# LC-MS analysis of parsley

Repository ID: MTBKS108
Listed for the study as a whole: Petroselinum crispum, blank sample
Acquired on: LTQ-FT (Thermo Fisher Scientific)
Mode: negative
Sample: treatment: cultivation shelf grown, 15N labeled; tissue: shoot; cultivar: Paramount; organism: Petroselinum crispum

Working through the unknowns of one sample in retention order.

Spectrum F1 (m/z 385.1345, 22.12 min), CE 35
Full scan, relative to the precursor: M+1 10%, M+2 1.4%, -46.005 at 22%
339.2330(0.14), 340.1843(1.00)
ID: Ion formula C14H25O12-; adduct and structure open. This ion alone may not settle the call. Some main peaks are unassigned, so the spectrum may be mixed.

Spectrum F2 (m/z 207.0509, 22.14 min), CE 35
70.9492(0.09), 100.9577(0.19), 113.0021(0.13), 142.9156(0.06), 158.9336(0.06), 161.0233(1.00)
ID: Ion formula probably C7H11O7-. Some main peaks are unassigned, so the spectrum may be mixed. The spectrum may be mixed.

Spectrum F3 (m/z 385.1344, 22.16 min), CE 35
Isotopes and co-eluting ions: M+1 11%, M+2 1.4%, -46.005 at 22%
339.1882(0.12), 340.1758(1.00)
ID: Ion formula C14H25O12-; adduct and structure open. This ion alone may not settle the call. Some main peaks are unassigned, so the spectrum may be mixed.

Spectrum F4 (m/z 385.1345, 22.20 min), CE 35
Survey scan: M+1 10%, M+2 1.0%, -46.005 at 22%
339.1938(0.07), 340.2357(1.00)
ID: Ion formula C14H25O12-; adduct and structure open. This ion alone may not settle the call. Some main peaks are unassigned, so the spectrum may be mixed.

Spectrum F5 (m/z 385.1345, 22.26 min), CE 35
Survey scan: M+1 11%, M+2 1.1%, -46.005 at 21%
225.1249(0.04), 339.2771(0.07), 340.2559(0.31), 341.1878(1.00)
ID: Ion formula probably C14H25O12-. This ion alone may not settle the call. Some main peaks are unassigned, so the spectrum may be mixed.

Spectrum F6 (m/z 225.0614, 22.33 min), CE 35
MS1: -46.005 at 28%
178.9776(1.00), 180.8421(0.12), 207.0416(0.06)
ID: Ion formula probably C7H13O8-. This scan alone may not settle the call. Some main peaks are unassigned, so the spectrum may be mixed.

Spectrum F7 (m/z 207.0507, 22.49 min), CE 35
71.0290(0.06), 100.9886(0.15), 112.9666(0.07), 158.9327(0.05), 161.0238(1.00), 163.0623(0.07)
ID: Ion formula probably C7H11O7-. Some main peaks are unassigned, so the spectrum may be mixed. The spectrum may be mixed.

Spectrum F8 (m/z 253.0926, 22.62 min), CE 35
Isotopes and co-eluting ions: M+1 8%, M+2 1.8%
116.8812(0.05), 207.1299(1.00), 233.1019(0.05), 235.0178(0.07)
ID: Ion formula probably C9H17O8-. Some main peaks are unassigned, so the spectrum may be mixed.

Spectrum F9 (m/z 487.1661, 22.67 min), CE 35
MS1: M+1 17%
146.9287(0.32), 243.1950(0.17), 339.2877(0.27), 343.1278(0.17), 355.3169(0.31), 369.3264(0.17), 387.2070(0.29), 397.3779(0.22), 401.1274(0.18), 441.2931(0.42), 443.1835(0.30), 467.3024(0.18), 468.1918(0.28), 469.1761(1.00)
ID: Ion formula probably C18H31O15-. This scan alone may not settle the call. Some main peaks are unassigned, so the spectrum may be mixed.

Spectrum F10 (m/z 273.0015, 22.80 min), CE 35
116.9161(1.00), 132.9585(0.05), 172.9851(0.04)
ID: Reads as inorganic or metal-containing ion.

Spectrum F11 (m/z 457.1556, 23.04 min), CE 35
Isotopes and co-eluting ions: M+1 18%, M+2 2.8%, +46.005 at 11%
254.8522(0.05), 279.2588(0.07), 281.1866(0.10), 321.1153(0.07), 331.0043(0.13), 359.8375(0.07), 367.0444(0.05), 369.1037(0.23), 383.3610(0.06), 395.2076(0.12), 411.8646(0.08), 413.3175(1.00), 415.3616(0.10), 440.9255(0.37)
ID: Ion formula probably C17H29O14-. This ion alone may not settle the call. Some main peaks are unassigned, so the spectrum may be mixed.

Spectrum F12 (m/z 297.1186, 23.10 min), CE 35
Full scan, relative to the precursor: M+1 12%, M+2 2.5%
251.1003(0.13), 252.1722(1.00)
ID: Ion formula C11H21O9-; adduct and structure open. This scan alone may not settle the call. Some main peaks are unassigned, so the spectrum may be mixed.

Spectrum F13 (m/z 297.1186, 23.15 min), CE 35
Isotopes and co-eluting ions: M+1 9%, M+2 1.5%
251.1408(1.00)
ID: Ion formula C11H21O9-; adduct and structure open. This scan alone may not settle the call. Some main peaks are unassigned, so the spectrum may be mixed.

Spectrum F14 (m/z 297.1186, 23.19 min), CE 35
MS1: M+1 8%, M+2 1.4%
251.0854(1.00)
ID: Ion formula C11H21O9-; adduct and structure open. This scan alone may not settle the call. Some main peaks are unassigned, so the spectrum may be mixed.

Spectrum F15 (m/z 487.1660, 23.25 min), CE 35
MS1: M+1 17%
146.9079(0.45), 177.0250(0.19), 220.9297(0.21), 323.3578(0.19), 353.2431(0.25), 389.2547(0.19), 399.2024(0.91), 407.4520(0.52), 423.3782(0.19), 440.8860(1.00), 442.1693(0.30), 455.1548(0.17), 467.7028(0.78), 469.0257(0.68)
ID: Ion formula probably C18H31O15-. This scan alone may not settle the call. Some main peaks are unassigned, so the spectrum may be mixed.

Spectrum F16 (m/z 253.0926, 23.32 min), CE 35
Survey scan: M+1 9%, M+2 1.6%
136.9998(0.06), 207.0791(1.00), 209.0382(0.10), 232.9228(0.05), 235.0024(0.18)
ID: Ion formula probably C9H17O8-. Some main peaks are unassigned, so the spectrum may be mixed.

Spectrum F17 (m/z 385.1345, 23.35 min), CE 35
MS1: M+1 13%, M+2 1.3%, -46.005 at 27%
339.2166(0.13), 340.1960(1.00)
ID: Ion formula C14H25O12-; adduct and structure open. This ion alone may not settle the call. Some main peaks are unassigned, so the spectrum may be mixed.

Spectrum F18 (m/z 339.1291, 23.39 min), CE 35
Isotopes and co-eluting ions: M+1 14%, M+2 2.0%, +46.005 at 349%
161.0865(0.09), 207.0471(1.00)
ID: Ion formula C13H23O10-; adduct and structure open. This scan alone may not settle the call. Some main peaks are unassigned, so the spectrum may be mixed.

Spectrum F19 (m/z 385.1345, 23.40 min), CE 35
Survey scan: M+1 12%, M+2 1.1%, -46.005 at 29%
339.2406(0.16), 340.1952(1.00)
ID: Ion formula C14H25O12-; adduct and structure open. This ion alone may not settle the call. Some main peaks are unassigned, so the spectrum may be mixed.

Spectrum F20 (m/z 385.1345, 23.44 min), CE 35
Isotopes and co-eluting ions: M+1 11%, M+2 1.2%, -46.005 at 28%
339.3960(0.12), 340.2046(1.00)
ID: Ion formula probably C14H25O12-. This ion alone may not settle the call. Some main peaks are unassigned, so the spectrum may be mixed.

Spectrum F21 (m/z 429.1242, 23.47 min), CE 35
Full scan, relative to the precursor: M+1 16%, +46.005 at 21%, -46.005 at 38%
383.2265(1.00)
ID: Ion formula probably C15H25O14-. This scan alone may not settle the call. Some main peaks are unassigned, so the spectrum may be mixed.

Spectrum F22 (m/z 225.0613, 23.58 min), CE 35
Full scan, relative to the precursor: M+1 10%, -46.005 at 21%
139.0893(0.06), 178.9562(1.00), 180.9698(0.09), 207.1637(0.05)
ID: Ion formula C7H13O8-; adduct and structure open. This scan alone may not settle the call. Some main peaks are unassigned, so the spectrum may be mixed.

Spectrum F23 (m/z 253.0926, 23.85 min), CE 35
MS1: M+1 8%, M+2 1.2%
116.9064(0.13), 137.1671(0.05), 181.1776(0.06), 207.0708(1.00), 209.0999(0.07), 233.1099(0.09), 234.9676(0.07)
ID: Ion formula C9H17O8-; adduct and structure open. This scan alone may not settle the call. Some main peaks are unassigned, so the spectrum may be mixed.

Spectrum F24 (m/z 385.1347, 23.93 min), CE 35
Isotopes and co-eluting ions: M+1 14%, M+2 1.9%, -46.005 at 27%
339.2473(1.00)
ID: Ion formula probably C14H25O12-. This ion alone may not settle the call. Some main peaks are unassigned, so the spectrum may be mixed.

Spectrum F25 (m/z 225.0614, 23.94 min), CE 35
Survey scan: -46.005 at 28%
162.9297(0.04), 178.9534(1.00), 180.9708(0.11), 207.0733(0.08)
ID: Ion formula probably C7H13O8-. This scan alone may not settle the call. Some main peaks are unassigned, so the spectrum may be mixed.

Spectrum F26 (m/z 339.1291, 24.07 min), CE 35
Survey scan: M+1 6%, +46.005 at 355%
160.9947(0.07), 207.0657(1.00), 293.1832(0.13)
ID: Likely formula C13H24O10 ([M-H]-, ion C13H23O10-). This scan alone may not settle the call.
Peak formulas, by exact mass: m/z 160.9947 CH5O9- | m/z 207.0657 C11H11O4-

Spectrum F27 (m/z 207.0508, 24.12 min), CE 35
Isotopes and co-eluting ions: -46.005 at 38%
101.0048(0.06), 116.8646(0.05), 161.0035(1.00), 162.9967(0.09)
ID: Ion formula probably C7H11O7-. This ion alone may not settle the call. Some main peaks are unassigned, so the spectrum may be mixed.

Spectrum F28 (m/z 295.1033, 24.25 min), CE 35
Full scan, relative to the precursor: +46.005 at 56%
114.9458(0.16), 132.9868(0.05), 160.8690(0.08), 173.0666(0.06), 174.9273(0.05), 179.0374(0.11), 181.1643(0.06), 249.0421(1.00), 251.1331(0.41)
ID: Ion formula C11H19O9-; adduct and structure open. This scan alone may not settle the call. Some main peaks are unassigned, so the spectrum may be mixed.

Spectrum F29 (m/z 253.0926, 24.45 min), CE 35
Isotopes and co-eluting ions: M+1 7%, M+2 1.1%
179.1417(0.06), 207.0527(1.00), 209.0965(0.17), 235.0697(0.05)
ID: Ion formula probably C9H17O8-.
